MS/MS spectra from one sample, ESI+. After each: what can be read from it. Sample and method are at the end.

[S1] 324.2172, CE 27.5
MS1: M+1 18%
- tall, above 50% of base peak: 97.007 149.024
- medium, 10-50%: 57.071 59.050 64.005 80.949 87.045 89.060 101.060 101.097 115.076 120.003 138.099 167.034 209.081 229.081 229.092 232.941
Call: C18H30NO4+; most likely C18H26O4 as [M+NH4]+. No structure assigned. Likely class: Benzene and substituted derivatives. Retention 11.1 min.
Chance of each structure for C18H26O4 [M+NH4]+: 2-O-heptyl 1-O-propyl benzene-1,2-dicarboxylate, CCCCCCCOC(=O)c1ccccc1C(=O)OCCC: 0.16 | CCCOC(=O)c1ccccc1C(=O)OC(C(C)C)C(C)C: 0.06 | 4-O-heptyl 1-O-propyl benzene-1,4-dicarboxylate, CCCCCCCOC(=O)c1ccc(C(=O)OCCC)cc1: 0.05 | 3-O-heptyl 1-O-propyl benzene-1,3-dicarboxylate, CCCCCCCOC(=O)c1cccc(C(=O)OCCC)c1: 0.03 | not listed: 0.70

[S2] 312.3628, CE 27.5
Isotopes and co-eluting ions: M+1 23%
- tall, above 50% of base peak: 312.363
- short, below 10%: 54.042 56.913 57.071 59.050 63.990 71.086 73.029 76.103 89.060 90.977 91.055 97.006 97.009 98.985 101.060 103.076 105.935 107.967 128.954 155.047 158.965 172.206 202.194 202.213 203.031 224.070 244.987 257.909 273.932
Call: Best ion formula, uncertain: C21H46N+. The call may need more than this one scan. Retention 11.1 min.

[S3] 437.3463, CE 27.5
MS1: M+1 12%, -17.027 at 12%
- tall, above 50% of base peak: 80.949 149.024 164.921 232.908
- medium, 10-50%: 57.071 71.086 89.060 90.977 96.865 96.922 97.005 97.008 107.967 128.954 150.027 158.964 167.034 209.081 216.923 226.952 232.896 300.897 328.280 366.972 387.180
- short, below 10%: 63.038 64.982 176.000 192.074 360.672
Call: Composition C26H46NO4+; not identified further. What was isolated is the M+1 isotope of that ion. Retention 11.1 min.

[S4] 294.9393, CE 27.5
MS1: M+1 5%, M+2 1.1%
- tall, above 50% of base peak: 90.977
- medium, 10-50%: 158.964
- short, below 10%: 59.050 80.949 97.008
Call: Reads as inorganic or metal-containing ion. Retention 11.1 min.

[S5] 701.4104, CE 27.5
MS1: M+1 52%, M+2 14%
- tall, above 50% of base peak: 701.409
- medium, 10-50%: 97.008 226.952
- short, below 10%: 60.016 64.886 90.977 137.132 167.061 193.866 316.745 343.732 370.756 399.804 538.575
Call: Composition C42H63KO4P+; not identified further. Another ion of the same compound would help confirm this. Retention 11.1 min.

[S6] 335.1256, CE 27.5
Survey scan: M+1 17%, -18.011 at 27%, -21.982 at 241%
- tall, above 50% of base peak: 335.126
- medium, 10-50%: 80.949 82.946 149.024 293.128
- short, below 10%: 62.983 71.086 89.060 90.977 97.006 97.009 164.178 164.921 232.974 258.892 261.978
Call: Composition C19H20NaO4+; not identified further. Another ion of the same compound would help confirm this. Retention 11.1 min.

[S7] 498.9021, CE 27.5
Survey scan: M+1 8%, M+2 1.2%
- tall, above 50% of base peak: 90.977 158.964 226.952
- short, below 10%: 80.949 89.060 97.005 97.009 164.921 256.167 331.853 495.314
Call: Likely salt cluster ion: C7H3O10F6Na6+. Retention 11.1 min.

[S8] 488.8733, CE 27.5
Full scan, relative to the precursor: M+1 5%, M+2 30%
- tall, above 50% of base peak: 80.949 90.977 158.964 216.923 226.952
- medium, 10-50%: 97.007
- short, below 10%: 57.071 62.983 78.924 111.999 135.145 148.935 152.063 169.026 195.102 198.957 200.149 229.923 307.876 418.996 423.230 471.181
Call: Reads as inorganic or metal-containing ion. Retention 11.1 min.

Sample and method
Species: Homo sapiens
Mass spectrometer: Thermo Q Exactive Orbitrap
Study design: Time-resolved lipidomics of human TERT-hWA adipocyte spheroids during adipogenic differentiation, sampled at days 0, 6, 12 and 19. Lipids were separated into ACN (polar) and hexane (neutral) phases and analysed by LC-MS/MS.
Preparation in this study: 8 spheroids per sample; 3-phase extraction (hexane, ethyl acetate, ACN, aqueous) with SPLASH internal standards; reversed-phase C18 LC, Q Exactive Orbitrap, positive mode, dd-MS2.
Material: Adipocyte spheroids
Time: day 12
Extract: hexane phase
Treatment: adipogenic differentiation cocktail
Strain: TERT-hWA
Method: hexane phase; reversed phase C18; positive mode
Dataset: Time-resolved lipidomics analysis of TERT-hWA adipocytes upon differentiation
